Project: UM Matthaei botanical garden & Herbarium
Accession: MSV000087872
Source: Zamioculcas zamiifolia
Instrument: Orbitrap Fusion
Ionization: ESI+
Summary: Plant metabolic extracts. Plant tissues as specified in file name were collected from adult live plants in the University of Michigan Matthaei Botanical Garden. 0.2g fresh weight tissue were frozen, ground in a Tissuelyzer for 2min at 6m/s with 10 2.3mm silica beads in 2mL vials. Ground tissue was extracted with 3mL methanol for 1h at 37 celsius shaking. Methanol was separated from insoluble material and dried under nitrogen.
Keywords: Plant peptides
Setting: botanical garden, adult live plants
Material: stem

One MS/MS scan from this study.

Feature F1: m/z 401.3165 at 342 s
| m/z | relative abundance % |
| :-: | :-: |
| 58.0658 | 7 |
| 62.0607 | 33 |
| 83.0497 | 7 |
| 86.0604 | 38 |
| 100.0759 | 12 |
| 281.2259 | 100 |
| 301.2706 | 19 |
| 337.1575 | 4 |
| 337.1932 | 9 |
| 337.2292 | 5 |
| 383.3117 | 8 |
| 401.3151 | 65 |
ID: Small ions: 100.0759 C5H10NO+, 86.0604 C4H8NO+.
